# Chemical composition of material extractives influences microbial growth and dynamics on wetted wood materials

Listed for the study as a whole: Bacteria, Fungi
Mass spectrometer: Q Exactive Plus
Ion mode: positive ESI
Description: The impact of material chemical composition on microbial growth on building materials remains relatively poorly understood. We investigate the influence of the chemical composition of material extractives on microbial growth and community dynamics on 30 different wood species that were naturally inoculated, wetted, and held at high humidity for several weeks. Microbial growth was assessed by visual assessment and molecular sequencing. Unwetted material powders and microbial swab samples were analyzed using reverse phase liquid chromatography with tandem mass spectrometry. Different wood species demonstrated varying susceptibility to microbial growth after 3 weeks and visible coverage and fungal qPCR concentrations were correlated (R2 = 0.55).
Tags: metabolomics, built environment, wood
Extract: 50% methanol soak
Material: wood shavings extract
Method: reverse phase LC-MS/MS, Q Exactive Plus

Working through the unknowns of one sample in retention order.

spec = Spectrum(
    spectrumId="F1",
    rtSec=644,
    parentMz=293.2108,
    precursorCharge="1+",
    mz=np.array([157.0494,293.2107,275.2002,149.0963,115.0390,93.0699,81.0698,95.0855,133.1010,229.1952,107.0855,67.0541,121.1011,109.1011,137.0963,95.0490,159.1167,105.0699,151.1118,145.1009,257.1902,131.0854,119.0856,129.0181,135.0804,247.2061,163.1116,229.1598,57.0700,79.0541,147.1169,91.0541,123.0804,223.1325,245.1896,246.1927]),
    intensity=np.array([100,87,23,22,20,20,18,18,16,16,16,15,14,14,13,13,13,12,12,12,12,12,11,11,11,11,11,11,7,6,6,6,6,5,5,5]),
    annotation=["","C18H29O3+ precursor","C18H27O2+ (loss of H2O)","C10H13O+ (loss of C8H16O2)","C5H7O3+ (loss of C13H22)","C7H9+","C6H9+","C7H11+ (loss of C11H18O3)","C10H13+ (loss of C8H16O3)","C17H25+ (loss of CH2O2 + H2O)","C8H11+ (loss of C10H18O3)","C5H7+","C9H13+ (loss of C9H16O3)","C8H13+ (loss of C10H16O3)","C9H13O+ (loss of C9H16O2)","C6H7O+ (loss of C12H22O2)","C12H15+ (loss of C6H14O3)","C8H9+ (loss of C10H20O3)","C10H15O+ (loss of C8H14O2)","C11H13+ (loss of C7H16O3)","C18H25O+ (loss of 2 H2O)","C10H11+ (loss of C8H18O3)","C9H11+ (loss of C9H18O3)","","C9H11O+ (loss of C9H18O2)","C17H27O+ (loss of CH2O2)","C11H15O+ (loss of C7H14O2)","","C4H9+","C6H7+","C11H15+ (loss of C7H14O3)","C7H7+","C8H11O+ (loss of C10H18O2)","C13H19O3+ (loss of C5H10)","C17H25O+ (loss of CH4O2)",""]
)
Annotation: Ion formula C18H29O3+; adduct and structure open. This scan alone may not settle the call. (p = 0.97)

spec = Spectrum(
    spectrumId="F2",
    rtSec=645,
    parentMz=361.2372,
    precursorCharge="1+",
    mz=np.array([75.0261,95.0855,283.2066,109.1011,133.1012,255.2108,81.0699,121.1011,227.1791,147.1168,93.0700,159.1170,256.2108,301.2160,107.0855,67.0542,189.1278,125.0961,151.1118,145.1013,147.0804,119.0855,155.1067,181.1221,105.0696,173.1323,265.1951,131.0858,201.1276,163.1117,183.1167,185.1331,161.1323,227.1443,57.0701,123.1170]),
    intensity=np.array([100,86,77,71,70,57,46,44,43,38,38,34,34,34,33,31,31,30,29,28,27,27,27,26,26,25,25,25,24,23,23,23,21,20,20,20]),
    annotation=["","C7H11+","","C8H13+","C10H13+","C19H27+ (loss of C3H6O4)","C6H9+","C9H13+","C17H23+ (loss of C5H10O4)","C11H15+","C7H9+","C12H15+","","C20H29O2+ (loss of C2H4O2)","C8H11+","C5H7+","C13H17O+ (loss of C9H16O3)","C8H13O+","C10H15O+","C11H13+","C10H11O+","C9H11+","C9H15O2+","C11H17O2+ (loss of C11H16O2)","C8H9+","C13H17+ (loss of C9H16O4)","C20H25+ (loss of C2H8O4)","C10H11+","C14H17O+ (loss of C8H16O3)","C11H15O+ (loss of C11H18O3)","C14H15+ (loss of C8H18O4)","C14H17+ (loss of C8H16O4)","C12H17+","","C4H9+","C9H15+"]
)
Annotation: C22H33O4+; most likely C22H32O4 as [M+H]+. No structure assigned. (p = 0.84)

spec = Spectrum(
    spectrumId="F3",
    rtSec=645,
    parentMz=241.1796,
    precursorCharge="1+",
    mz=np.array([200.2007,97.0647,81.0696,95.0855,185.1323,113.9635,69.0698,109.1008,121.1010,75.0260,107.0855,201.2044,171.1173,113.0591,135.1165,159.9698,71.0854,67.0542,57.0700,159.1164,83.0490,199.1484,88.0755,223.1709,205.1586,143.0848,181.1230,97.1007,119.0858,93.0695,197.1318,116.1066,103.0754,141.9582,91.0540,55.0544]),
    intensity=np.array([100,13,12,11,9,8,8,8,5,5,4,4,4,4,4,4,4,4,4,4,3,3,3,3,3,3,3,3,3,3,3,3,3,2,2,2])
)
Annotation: C14H25O3+; most likely C14H24O3 as [M+H]+. No structure assigned. Much of the strong signal is not assigned to this ion.

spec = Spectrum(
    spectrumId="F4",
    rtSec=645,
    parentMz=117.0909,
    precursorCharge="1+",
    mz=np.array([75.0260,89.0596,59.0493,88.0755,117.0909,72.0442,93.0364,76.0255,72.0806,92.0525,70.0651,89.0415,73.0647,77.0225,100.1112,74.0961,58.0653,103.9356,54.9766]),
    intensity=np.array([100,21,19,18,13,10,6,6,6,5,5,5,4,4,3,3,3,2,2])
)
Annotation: Ion formula C6H13O2+; adduct and structure open. Another ion of the same compound would help confirm this. Much of the strong signal is not assigned to this ion.

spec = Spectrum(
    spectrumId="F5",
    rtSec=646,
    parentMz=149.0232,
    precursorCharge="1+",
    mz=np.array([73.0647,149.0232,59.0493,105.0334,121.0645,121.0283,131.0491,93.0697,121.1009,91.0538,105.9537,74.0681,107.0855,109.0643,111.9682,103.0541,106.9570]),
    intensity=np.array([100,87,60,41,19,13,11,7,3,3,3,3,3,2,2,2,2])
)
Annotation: Tentative composition C8H5O3+. This scan alone may not settle the call.

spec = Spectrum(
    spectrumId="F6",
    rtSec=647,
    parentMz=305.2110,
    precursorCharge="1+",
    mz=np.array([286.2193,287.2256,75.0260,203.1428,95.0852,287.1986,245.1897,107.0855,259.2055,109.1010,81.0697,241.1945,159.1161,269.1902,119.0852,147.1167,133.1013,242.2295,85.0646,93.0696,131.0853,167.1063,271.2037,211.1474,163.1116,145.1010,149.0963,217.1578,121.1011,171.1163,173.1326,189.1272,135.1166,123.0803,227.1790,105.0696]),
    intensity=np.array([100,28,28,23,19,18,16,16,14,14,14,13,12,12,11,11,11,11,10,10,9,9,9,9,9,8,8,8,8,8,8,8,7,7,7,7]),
    annotation=["","","","C14H19O+ (loss of C5H10O2)","C7H11+","","C17H25O+ (loss of C2H4O2)","C8H11+ (loss of C11H18O3)","C18H27O+ (loss of CH2O2)","C8H13+ (loss of C11H16O3)","C6H9+","C18H25+ (loss of CH2O2 + H2O)","C12H15+ (loss of C7H14O3)","C19H25O+ (loss of 2 H2O)","C9H11+ (loss of C10H18O3)","C11H15+ (loss of C8H14O3)","C10H13+ (loss of C9H16O3)","","C5H9O+","C7H9+","C10H11+ (loss of C9H18O3)","C10H15O2+ (loss of C9H14O)","","C16H19+ (loss of C3H10O3)","C11H15O+ (loss of C8H14O2)","C11H13+ (loss of C8H16O3)","C10H13O+ (loss of C9H16O2)","C15H21O+ (loss of C4H8O2)","C9H13+ (loss of C10H16O3)","C13H15+ (loss of C6H14O3)","C13H17+ (loss of C6H12O3)","C13H17O+ (loss of C6H12O2)","C10H15+ (loss of C9H14O3)","C8H11O+ (loss of C11H18O2)","C17H23+ (loss of C2H6O3)","C8H9+"]
)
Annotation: Ion formula C19H29O3+; adduct and structure open. (p = 0.96)

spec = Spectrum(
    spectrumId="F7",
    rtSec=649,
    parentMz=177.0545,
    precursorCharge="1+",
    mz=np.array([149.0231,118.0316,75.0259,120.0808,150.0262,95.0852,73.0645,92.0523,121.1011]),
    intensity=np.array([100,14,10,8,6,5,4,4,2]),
    annotation=["C8H5O3+ (loss of C2H4)","","","","","","","",""]
)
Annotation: [M+H-H2O]+ of C10H10O4; best candidate, uncertain: Monoethyl phthalate, CCOC(=O)c1ccccc1C(=O)O. (p = 0.61).
Ranked candidates for C10H10O4 [M+H-H2O]+: Monoethyl phthalate, CCOC(=O)c1ccccc1C(=O)O, p=61%; something else, p=39%

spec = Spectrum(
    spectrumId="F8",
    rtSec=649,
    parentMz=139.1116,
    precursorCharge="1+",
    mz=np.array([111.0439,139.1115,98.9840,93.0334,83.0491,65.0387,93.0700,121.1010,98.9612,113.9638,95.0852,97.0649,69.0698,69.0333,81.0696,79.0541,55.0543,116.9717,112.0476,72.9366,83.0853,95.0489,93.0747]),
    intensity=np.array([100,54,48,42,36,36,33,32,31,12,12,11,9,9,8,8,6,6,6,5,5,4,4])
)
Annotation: Ion formula C9H15O+; adduct and structure open. This scan alone may not settle the call.

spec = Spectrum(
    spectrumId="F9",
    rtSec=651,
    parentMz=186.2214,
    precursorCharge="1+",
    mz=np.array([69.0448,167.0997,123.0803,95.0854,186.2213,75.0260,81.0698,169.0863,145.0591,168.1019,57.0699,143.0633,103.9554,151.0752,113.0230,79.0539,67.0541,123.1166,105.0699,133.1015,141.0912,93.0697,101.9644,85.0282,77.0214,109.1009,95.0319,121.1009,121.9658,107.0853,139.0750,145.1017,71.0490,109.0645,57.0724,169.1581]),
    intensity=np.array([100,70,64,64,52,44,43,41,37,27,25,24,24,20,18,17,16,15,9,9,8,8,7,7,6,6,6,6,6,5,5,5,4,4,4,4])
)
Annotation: Tentative composition C12H28N+. This scan alone may not settle the call. Much of the strong signal is not assigned to this ion.

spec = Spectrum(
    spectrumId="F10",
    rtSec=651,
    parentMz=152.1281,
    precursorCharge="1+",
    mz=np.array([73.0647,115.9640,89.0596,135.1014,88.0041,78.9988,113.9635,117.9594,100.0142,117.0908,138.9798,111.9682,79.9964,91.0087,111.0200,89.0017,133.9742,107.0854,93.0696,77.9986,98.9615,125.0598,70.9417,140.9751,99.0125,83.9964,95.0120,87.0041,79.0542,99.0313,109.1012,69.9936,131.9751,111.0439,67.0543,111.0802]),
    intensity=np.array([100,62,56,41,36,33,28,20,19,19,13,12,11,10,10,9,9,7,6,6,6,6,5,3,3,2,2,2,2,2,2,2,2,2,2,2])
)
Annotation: [M+NH4]+ of C6H14O3; best candidate, uncertain: 2-(2-Ethoxyethoxy)ethanol, CCOCCOCCO. Much of the strong signal is not assigned to this ion.

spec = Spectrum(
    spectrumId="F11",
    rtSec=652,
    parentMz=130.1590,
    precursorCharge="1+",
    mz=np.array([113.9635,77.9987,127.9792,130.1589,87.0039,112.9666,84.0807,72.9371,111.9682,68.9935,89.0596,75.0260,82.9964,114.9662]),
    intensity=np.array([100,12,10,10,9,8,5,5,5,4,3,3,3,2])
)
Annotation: Tentative composition C8H20N+. May be an in-source fragment. Much of the strong signal is not assigned to this ion.

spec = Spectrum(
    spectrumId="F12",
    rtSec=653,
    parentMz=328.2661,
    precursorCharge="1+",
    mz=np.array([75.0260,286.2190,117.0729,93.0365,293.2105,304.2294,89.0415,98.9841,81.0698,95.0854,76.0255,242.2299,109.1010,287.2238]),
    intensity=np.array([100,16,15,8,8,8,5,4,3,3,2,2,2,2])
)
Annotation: Neutral losses: C3H6 to 286.2190. Candidate ion formulas, none certain: C19H38NOS+ (score 0.28, explains 67%). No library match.

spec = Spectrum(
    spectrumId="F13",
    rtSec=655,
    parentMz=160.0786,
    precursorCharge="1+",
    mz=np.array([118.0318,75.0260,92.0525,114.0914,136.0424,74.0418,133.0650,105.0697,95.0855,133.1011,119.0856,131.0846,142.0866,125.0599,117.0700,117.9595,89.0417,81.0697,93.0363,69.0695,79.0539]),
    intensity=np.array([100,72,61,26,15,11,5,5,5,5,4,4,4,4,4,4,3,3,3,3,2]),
    annotation=["C4H8NOS+ (loss of C3H6)","C3H7S+ (loss of C4H7NO)","C3H10NS+ (loss of C4H4O)","C6H12NO+ (loss of CH2S)","","","","","C7H11+ (loss of H3NOS)","","","","","","","","","","","",""]
)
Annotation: Tentative composition C7H14NOS+. (p = 0.57)

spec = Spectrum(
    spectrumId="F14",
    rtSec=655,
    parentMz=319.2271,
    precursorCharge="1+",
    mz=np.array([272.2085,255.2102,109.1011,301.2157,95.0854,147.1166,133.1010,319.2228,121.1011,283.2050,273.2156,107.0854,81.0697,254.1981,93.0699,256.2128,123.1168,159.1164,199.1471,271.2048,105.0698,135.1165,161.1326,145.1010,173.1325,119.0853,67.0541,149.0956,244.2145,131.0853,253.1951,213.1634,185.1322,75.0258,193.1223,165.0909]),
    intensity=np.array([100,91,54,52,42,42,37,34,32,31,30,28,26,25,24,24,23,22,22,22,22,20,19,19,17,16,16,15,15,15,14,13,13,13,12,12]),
    annotation=["","C19H27+ (loss of CH2O2 + H2O)","C8H13+","C20H29O2+ (loss of H2O)","C7H11+","C11H15+ (loss of C9H16O3)","C10H13+ (loss of C10H18O3)","C20H31O3+ precursor","C9H13+ (loss of C11H18O3)","C20H27O+ (loss of 2 H2O)","","C8H11+","C6H9+","","C7H9+","","C9H15+ (loss of C11H16O3)","C12H15+ (loss of C8H16O3)","C15H19+ (loss of C5H12O3)","C19H27O+ (loss of CH4O2)","C8H9+","C10H15+ (loss of C10H16O3)","C12H17+ (loss of C8H14O3)","C11H13+ (loss of C9H18O3)","C13H17+ (loss of C7H14O3)","C9H11+","C5H7+","C10H13O+ (loss of C10H18O2)","","C10H11+ (loss of C10H20O3)","C19H25+ (loss of CH6O3)","C16H21+ (loss of C4H10O3)","C14H17+ (loss of C6H14O3)","","C12H17O2+ (loss of C8H14O)","C10H13O2+ (loss of C10H18O)"]
)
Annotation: C20H31O3+; most likely C20H30O3 as [M+H]+. No structure assigned. (p = 0.87)

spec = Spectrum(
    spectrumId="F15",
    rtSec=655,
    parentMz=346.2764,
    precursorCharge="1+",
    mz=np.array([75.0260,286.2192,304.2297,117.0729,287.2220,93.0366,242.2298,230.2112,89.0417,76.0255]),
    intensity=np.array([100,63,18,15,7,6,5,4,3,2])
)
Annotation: Neutral losses: C3H6 to 304.2297. Candidate ion formulas, none certain: C19H40NO2S+ (score 0.49, explains 80%). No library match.

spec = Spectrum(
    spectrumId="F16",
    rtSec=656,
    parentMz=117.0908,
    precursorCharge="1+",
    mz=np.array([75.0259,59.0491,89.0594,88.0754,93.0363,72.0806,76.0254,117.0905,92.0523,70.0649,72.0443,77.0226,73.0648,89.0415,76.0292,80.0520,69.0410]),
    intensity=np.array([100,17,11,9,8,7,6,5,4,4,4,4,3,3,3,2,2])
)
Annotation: Ion formula C6H13O2+; adduct and structure open. Another ion of the same compound would help confirm this. Much of the strong signal is not assigned to this ion.
